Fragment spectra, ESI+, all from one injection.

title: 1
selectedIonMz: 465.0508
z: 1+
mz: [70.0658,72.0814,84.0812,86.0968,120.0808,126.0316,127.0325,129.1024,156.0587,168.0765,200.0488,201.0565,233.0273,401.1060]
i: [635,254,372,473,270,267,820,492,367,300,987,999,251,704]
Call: Low-mass fragments fit 129.1024 C6H13N2O+, 120.0808 C8H10N+, 86.0968 C5H12N+, 84.0812 C5H10N+, 72.0814 C4H10N+, 70.0658 C4H8N+. Possible markers: 120.0808 (phenylalanine immonium), 86.0968 (leucine or isoleucine immonium), 84.0812 (lysine or pipecolate immonium). tR 63 s.

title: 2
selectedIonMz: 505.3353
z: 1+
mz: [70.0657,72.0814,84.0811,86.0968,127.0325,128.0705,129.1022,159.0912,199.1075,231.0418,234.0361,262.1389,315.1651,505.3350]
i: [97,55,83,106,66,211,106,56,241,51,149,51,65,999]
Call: Low-mass fragments fit 129.1022 C6H13N2O+, 128.0705 C6H10NO2+, 86.0968 C5H12N+, 84.0811 C5H10N+, 72.0814 C4H10N+, 70.0657 C4H8N+. Possible markers: 86.0968 (leucine or isoleucine immonium), 84.0811 (lysine or pipecolate immonium), 70.0657 (proline immonium). tR 64 s.

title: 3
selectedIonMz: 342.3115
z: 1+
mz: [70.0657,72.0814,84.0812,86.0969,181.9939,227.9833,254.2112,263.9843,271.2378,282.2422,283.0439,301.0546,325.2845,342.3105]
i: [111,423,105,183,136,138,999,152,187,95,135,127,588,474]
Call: Ion C19H40N3O2+, likely [M+H]+ of C19H39N3O2; structure open. Confidence 0.83. tR 64 s.
Annotated peaks: 70.0657: C4H8N+; 72.0814: C4H10N+; 84.0812: C5H10N+; 86.0969: C5H12N+; 254.2112: C15H28NO2+; 271.2378: C15H31N2O2+; 342.3105: precursor
Chance of each structure for C19H39N3O2 [M+H]+: CCCCCCCCC(=O)CCC(=O)NCCCNCCCCN (in silico), p=0.11; not listed, p=0.89

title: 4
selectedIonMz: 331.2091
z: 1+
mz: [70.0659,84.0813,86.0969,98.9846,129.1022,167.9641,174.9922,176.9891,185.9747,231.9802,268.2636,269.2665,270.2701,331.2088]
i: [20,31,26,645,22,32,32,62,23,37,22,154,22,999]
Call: [M+Na]+ of C15H32O6; a weak lead is PPG (5), CC(O)COC(C)COC(C)COC(C)COC(C)CO or something close to it. This ion alone may not settle the call. Confidence 0.68. tR 65 s.

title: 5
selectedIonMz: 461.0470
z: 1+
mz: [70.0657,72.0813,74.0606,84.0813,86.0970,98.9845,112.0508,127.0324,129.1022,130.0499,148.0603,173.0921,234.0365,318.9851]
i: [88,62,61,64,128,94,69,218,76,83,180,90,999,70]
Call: Low-mass fragments fit 173.0921 C7H13N2O3+, 130.0499 C5H8NO3+, 129.1022 C6H13N2O+, 112.0508 C4H6N3O+, 86.0970 C5H12N+, 84.0813 C5H10N+, 74.0606 C3H8NO+, 72.0813 C4H10N+, 70.0657 C4H8N+. tR 68 s.

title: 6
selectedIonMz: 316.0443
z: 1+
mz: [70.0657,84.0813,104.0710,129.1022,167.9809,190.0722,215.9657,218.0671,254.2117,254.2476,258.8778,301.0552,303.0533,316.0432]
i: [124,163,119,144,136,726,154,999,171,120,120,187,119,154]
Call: Precursor loses H3PO4 to 218.0671. Low-mass fragments fit 104.0710 C4H10NO2+, 84.0813 C5H10N+, 70.0657 C4H8N+. Possible markers: 84.0813 (lysine or pipecolate immonium). tR 68 s.

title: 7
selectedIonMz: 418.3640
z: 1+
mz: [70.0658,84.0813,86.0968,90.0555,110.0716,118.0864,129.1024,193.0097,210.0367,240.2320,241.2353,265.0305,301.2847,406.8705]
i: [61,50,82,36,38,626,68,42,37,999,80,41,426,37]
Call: Tentative formulas, best first: C22H48N3O4+ (71% of fragment height). Assuming C22H48N3O4+: assigned ions: 301.2847 C17H37N2O2+, 240.2320 C15H30NO+, 129.1024 C6H13N2O+, 118.0864 C5H12NO2+, 86.0968 C5H12N+, 84.0813 C5H10N+, 70.0658 C4H8N+. tR 71 s.

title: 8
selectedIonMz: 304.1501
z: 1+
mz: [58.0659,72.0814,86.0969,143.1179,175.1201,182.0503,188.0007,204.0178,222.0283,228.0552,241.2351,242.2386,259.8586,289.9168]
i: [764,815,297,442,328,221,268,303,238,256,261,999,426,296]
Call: Ion formula C12H22N3O6+; adduct and structure open. A better scan would help confirm this. tR 71 s.

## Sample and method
Sample origin: Bathymodiolus gladius
MS platform: Q Exactive
Preparation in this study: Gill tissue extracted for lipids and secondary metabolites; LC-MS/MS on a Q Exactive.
Material: gill tissue
Dataset: Bathymodiolus comp
